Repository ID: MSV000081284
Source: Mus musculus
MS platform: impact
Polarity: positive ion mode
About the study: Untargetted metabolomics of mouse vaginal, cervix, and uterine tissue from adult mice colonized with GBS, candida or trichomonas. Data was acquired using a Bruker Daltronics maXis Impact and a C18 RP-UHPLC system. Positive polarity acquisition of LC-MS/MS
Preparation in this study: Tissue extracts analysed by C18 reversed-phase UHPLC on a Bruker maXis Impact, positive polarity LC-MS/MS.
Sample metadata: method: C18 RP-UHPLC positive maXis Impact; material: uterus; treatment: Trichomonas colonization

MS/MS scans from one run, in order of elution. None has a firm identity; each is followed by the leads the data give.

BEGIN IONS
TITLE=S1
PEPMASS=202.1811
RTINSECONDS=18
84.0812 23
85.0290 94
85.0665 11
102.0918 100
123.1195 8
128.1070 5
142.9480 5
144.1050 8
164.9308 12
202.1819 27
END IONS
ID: [M+H]+ of C11H23NO2, probably 4-Hydroxy-1-(2-hydroxyethyl)-2,2,6,6-tetramethylpiperidine, CC1(C)CC(O)CC(C)(C)N1CCO. Estimated probability 0.76.
Assigned peaks: 84.0812 = C5H10N+ tetrahydropyridinium (piperidine type); 85.0290 = C4H5O2+; 102.0918 = C5H12NO+; 128.1070 = C7H14NO+ (loss of C4H10O); 202.1819 = precursor
Candidates for C11H23NO2 [M+H]+, with the chance of each: 4-Hydroxy-1-(2-hydroxyethyl)-2,2,6,6-tetramethylpiperidine, CC1(C)CC(O)CC(C)(C)N1CCO: 0.76; 1-hydroxy-2,2,6-trimethyl-6-propylpiperidin-4-ol, CCCC1(C)CC(O)CC(C)(C)N1O: 0.03; none of these: 0.21

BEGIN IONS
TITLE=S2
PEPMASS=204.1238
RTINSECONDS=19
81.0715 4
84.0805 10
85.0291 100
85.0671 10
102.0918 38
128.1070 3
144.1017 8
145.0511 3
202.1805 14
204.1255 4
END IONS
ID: Tentatively Acetylcarnitine, CC(=O)OC(CC(=O)O)C[N+](C)(C)C or a related isomer (C9H18NO4, [M]+). Estimated probability 0.64.
Assigned peaks: 84.0805 = C5H10N+; 85.0291 = C4H5O2+; 102.0918 = C5H12NO+; 144.1017 = C7H14NO2+ (loss of C2H4O2); 204.1255 = precursor
Candidates for C9H18NO4 [M+H]+, with the chance of each: Acetylcarnitine, CC(=O)OC(CC(=O)O)C[N+](C)(C)C: 0.30; none of these: 0.70

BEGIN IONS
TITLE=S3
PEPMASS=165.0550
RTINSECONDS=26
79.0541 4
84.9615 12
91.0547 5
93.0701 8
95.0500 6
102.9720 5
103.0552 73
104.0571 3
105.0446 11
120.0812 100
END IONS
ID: Small ions: 105.0446 C6H5N2+, 103.0552 C8H7+, 95.0500 C6H7O+, 93.0701 C7H9+. No formula scored well. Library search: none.

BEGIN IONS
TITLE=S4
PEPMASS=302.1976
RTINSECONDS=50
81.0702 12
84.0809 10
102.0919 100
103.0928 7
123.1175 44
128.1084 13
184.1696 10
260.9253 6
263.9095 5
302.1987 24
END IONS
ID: Tentatively CC1(C)CC(OC(=O)CCC(=O)O)CC(C)(C)N1CCO (C15H27NO5, [M+H]+). Estimated probability 0.65.
Assigned peaks: 81.0702 = C6H9+; 84.0809 = C5H10N+; 102.0919 = C5H12NO+; 123.1175 = C9H15+; 128.1084 = C7H14NO+; 184.1696 = C11H22NO+; 302.1987 = precursor
Candidates for C15H27NO5 [M+H]+, with the chance of each: CC1(C)CC(OC(=O)CCC(=O)O)CC(C)(C)N1CCO: 0.65; CC1(C)CC(O)CC(C)(C)N1CCOC(=O)CCC(=O)O: 0.05; CCON1C(C)(C)CC(OC(=O)CCC(=O)O)CC1(C)C: 0.04; CC(O)N1C(C)(C)CC(OC(=O)CCC(=O)O)CC1(C)C: 0.03; none of these: 0.23

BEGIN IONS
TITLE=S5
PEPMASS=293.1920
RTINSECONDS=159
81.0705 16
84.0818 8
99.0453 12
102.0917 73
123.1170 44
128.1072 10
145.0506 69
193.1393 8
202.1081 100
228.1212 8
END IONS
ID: Small ions: 123.1170 C9H15+, 84.0818 C5H10N+, 81.0705 C6H9+. No formula scored well. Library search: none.

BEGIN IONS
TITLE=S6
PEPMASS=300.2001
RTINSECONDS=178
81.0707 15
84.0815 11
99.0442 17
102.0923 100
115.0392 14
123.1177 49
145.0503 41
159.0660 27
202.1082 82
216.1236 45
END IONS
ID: Probably not a sample metabolite as such: magnesium adduct ion, MgC12H31NO4Na+. Estimated probability 0.56.

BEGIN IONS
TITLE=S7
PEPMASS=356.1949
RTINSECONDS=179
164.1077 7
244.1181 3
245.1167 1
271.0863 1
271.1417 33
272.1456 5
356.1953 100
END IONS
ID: Likely formula C18H27N3O3 ([M+Na]+, ion C18H27N3NaO3+). This ion alone may not settle the call. Estimated probability 0.85.
Assigned peaks: 164.1077 = C10H14NO+; 271.1417 = C14H20N2NaO2+ (loss of C4H7NO); 356.1953 = precursor

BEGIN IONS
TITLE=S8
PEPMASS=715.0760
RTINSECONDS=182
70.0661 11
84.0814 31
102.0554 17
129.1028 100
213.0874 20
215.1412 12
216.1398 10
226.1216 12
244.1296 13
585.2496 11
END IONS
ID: Small ions: 129.1028 C6H13N2O+, 102.0554 C4H8NO2+, 84.0814 C5H10N+, 70.0661 C4H8N+. Possible markers: 84.0814 (lysine or pipecolate immonium). No formula scored well. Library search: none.

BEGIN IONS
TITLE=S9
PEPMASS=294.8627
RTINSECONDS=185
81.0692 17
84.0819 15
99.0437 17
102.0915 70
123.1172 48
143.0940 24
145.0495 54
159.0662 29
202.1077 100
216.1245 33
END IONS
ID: Small ions: 84.0819 C5H10N+. Possible markers: 84.0819 (lysine or pipecolate immonium). No formula scored well. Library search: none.

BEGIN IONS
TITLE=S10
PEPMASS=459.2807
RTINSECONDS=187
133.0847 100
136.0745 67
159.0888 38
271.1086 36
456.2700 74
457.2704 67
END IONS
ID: Tentative composition C20H43O11+. This scan alone may not settle the call.

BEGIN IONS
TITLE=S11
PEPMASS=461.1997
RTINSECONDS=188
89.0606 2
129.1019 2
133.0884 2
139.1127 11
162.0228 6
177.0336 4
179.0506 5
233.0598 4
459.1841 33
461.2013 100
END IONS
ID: Small ions: 139.1127 C9H15O+, 89.0606 C4H9O2+. No formula scored well. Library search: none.

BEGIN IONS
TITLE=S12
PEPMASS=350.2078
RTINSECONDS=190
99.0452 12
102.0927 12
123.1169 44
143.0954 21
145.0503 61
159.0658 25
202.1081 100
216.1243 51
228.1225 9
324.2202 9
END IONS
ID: Likely formula C18H27N3O4 ([M+H]+, ion C18H28N3O4+). This scan alone may not settle the call. Estimated probability 0.74.
Assigned peaks: 99.0452 = C5H7O2+; 123.1169 = C9H15+; 145.0503 = C6H9O4+; 159.0658 = C7H11O4+; 202.1081 = C9H16NO4+; 216.1243 = C10H18NO4+; 228.1225 = C11H18NO4+
Candidates for C18H27N3O4 [M+H]+, with the chance of each: Leu-Ala-Phe, CC(C)CC(N)C(=O)NC(C)C(=O)NC(Cc1ccccc1)C(=O)O: 0.06; Phe-Ala-Ile, CCC(C)C(NC(=O)C(C)NC(=O)C(N)Cc1ccccc1)C(=O)O: 0.06; Phe-Ile-Ala, CCC(C)C(NC(=O)C(N)Cc1ccccc1)C(=O)NC(C)C(=O)O: 0.04; Ala-Phe-Leu, CC(C)CC(NC(=O)C(Cc1ccccc1)NC(=O)C(C)N)C(=O)O: 0.04; Phe-Leu-Ala, CC(C)CC(NC(=O)C(N)Cc1ccccc1)C(=O)NC(C)C(=O)O: 0.04; none of these: 0.76

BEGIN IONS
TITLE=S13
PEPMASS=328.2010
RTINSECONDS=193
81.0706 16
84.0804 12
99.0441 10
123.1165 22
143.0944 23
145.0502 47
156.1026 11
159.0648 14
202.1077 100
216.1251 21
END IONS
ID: Small ions: 123.1165 C9H15+, 84.0804 C5H10N+, 81.0706 C6H9+. No formula scored well. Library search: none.

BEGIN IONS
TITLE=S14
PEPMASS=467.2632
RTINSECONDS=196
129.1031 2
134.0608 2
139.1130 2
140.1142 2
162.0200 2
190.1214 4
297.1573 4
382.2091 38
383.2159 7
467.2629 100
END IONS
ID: Tentative composition C24H36N4NaO4+. This scan alone may not settle the call.

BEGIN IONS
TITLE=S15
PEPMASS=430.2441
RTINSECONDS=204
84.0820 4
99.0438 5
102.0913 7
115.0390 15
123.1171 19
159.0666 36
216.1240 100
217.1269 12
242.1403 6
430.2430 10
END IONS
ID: [M+H]+ of C21H35NO8, probably COC(=O)CCC(=O)OCCN1C(C)(C)CC(OC(=O)CCC(=O)OC)CC1(C)C. Likely class: Carboxylic acids and derivatives. Estimated probability 0.78.
Assigned peaks: 99.0438 = C5H7O2+; 102.0913 = C5H12NO+; 115.0390 = C5H7O3+; 123.1171 = C9H15+; 159.0666 = C7H11O4+; 216.1240 = C10H18NO4+; 242.1403 = C12H20NO4+; 430.2430 = precursor
Candidates for C21H35NO8 [M+H]+, with the chance of each: COC(=O)CCC(=O)OCCN1C(C)(C)CC(OC(=O)CCC(=O)OC)CC1(C)C: 0.78; none of these: 0.22

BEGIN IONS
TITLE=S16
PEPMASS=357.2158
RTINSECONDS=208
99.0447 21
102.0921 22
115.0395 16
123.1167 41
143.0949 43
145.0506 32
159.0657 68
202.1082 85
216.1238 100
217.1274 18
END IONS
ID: Probably not a sample metabolite as such: magnesium adduct ion, MgC17H34N2O2Cl+. Estimated probability 0.51.

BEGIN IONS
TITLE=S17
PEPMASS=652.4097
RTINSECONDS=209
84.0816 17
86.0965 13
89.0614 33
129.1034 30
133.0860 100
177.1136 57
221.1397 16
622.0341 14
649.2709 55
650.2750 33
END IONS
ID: [M+NH4]+ of C28H58O15, probably HO-PEG14-OH, OCCOCCOCCOCCOCCOCCOCCOCCOCCOCCOCCOCCOCCOCCO. Estimated probability 0.79.
Assigned peaks: 133.0860 = C6H13O3+; 177.1136 = C8H17O4+; 221.1397 = C10H21O5+
Candidates for C28H58O15 [M+NH4]+, with the chance of each: HO-PEG14-OH, OCCOCCOCCOCCOCCOCCOCCOCCOCCOCCOCCOCCOCCOCCO: 0.79; none of these: 0.21

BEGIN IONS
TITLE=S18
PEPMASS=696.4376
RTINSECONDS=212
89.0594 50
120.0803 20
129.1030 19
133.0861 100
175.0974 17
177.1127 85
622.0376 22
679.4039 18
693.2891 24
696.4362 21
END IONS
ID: Tentative composition C30H66NO16+. Likely class: Organooxygen compounds. Estimated probability 0.79.
Assigned peaks: 89.0594 = C4H9O2+; 133.0861 = C6H13O3+; 175.0974 = C8H15O4+; 177.1127 = C8H17O4+; 696.4362 = precursor

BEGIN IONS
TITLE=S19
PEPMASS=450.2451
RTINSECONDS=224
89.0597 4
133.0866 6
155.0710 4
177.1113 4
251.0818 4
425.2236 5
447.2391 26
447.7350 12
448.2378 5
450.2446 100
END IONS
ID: Small ions: 155.0710 C8H11O3+, 133.0866 C6H13O3+, 89.0597 C4H9O2+. Possible markers: 133.0866 (polyethylene glycol unit), 89.0597 (polyethylene glycol unit). No formula scored well. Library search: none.

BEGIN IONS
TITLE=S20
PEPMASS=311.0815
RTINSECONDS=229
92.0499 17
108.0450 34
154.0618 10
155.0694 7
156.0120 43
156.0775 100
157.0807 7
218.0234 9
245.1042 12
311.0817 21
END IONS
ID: [M+H]+ of C12H14N4O4S, probably Sulfadimethoxine, COc1cc(NS(=O)(=O)c2ccc(N)cc2)nc(OC)n1. Estimated probability 0.79.
Assigned peaks: 92.0499 = C6H6N+; 108.0450 = C6H6NO+; 154.0618 = C6H8N3O2+; 156.0120 = C6H6NO2S+; 156.0775 = C6H10N3O2+; 218.0234 = C6H8N3O4S+ (loss of C6H7N); 245.1042 = C12H13N4O2+ (loss of H2O2S); 311.0817 = precursor
Candidates for C12H14N4O4S [M+H]+, with the chance of each: Sulfadimethoxine, COc1cc(NS(=O)(=O)c2ccc(N)cc2)nc(OC)n1: 0.79; sulphamoprine, COc1cc(OC)nc(NS(=O)(=O)c2ccc(N)cc2)n1: 0.09; Sulfadoxine, COc1ncnc(NS(=O)(=O)c2ccc(N)cc2)c1OC: 0.05; none of these: 0.07

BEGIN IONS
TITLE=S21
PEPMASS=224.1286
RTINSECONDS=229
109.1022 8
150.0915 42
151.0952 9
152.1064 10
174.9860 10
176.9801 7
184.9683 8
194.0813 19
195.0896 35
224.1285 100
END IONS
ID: Tentative composition C12H18NO3+. Estimated probability 0.81.
Assigned peaks: 109.1022 = C8H13+; 150.0915 = C9H12NO+ (loss of C3H6O2); 194.0813 = C10H12NO3+ (loss of C2H6); 195.0896 = C10H13NO3+•; 224.1285 = precursor

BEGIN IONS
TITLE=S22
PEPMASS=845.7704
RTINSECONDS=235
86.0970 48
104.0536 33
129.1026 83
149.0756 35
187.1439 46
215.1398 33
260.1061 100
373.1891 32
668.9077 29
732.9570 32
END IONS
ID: Small ions: 86.0970 C5H12N+. Possible markers: 86.0970 (leucine or isoleucine immonium). No formula scored well. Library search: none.

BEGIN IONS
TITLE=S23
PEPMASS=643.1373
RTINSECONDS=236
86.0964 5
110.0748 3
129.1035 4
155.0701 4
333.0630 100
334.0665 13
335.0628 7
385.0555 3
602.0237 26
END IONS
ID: Tentative composition C24H28N8NaO8S2+. Estimated probability 0.79.
Assigned peaks: 86.0964 = C5H12N+

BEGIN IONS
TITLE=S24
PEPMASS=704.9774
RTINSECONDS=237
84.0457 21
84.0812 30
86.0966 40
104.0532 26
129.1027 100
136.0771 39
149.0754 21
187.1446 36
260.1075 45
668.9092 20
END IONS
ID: Small ions: 136.0771 C8H10NO+, 86.0966 C5H12N+, 84.0812 C5H10N+, 84.0457 C4H6NO+. Possible markers: 136.0771 (tyrosine immonium), 86.0966 (leucine or isoleucine immonium), 84.0812 (lysine or pipecolate immonium). No formula scored well. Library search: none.

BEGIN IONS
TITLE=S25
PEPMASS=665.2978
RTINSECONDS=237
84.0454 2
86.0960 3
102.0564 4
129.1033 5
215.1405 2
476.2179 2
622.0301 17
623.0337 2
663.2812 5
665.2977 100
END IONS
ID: Small ions: 129.1033 C6H13N2O+, 86.0960 C5H12N+, 84.0454 C4H6NO+. Possible markers: 86.0960 (leucine or isoleucine immonium). No formula scored well. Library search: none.

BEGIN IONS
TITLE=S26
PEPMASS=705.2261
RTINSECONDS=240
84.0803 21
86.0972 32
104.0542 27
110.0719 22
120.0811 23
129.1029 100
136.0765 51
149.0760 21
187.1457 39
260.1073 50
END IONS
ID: Small ions: 136.0765 C8H10NO+, 129.1029 C6H13N2O+, 120.0811 C8H10N+, 86.0972 C5H12N+, 84.0803 C5H10N+. Possible markers: 136.0765 (tyrosine immonium), 120.0811 (phenylalanine immonium), 86.0972 (leucine or isoleucine immonium). No formula scored well. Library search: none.

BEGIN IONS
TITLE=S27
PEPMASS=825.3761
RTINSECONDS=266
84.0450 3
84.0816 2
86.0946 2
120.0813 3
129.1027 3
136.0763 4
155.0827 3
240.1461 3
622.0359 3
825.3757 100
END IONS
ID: Tentative composition C43H53N8O7S+. Estimated probability 0.50.
Assigned peaks: 84.0450 = C4H6NO+; 84.0816 = C5H10N+; 120.0813 = C8H10N+; 129.1027 = C6H13N2O+; 136.0763 = C8H10NO+; 155.0827 = C7H11N2O2+; 825.3757 = precursor

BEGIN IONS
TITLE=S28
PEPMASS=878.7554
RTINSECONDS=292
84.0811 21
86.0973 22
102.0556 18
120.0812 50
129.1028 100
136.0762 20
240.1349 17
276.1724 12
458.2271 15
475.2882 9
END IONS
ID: Small ions: 120.0812 C8H10N+, 102.0556 C4H8NO2+, 86.0973 C5H12N+, 84.0811 C5H10N+. Possible markers: 120.0812 (phenylalanine immonium), 86.0973 (leucine or isoleucine immonium), 84.0811 (lysine or pipecolate immonium). No formula scored well. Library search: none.

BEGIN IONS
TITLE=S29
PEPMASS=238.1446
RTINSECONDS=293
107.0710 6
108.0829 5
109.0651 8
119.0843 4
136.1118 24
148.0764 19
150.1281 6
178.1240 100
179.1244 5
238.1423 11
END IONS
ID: Likely formula C13H19NO3 ([M+H]+, ion C13H20NO3+). Estimated probability 0.85.
Assigned peaks: 107.0710 = C4H11O3+; 109.0651 = C7H9O+; 136.1118 = C9H14N+; 148.0764 = C9H10NO+ (loss of C4H10O2); 150.1281 = C10H16N+ (loss of C3H4O3); 178.1240 = C11H16NO+ (loss of C2H4O2); 238.1423 = precursor

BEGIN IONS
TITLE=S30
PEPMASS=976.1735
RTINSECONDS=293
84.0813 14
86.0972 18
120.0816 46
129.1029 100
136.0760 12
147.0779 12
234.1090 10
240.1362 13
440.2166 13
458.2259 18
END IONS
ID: Small ions: 129.1029 C6H13N2O+, 120.0816 C8H10N+, 86.0972 C5H12N+, 84.0813 C5H10N+. Possible markers: 120.0816 (phenylalanine immonium), 86.0972 (leucine or isoleucine immonium). No formula scored well. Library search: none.

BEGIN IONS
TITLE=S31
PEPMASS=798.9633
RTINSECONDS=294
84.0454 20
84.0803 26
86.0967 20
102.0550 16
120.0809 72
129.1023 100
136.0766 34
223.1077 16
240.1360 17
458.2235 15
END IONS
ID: Small ions: 136.0766 C8H10NO+, 120.0809 C8H10N+, 102.0550 C4H8NO2+, 86.0967 C5H12N+, 84.0803 C5H10N+, 84.0454 C4H6NO+. Possible markers: 136.0766 (tyrosine immonium), 120.0809 (phenylalanine immonium), 86.0967 (leucine or isoleucine immonium). No formula scored well. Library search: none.

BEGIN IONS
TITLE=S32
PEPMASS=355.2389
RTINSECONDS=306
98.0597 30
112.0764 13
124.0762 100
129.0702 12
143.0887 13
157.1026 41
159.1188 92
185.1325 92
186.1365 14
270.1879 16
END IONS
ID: Tentative composition C22H31N2O2+. Estimated probability 0.77.
Assigned peaks: 98.0597 = C5H8NO+; 112.0764 = C6H10NO+; 124.0762 = C7H10NO+; 129.0702 = C10H9+; 157.1026 = C12H13+; 185.1325 = C14H17+; 270.1879 = C18H24NO+ (loss of C4H7NO)

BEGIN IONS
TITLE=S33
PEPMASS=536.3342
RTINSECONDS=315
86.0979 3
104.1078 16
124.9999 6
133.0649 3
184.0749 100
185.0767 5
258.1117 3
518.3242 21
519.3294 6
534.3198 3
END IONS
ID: Likely formula C26H50NO8P ([M+H]+, ion C26H51NO8P+). Likely class: Glycerophospholipids. Estimated probability 0.80.
Assigned peaks: 104.1078 = C5H14NO+; 124.9999 = C2H6O4P+; 184.0749 = C5H15NO4P+; 518.3242 = C26H49NO7P+ (loss of H2O)

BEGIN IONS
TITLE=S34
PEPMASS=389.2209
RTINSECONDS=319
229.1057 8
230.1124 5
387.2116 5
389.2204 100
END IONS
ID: Tentative composition C23H30N2NaO2+. This scan alone may not settle the call.
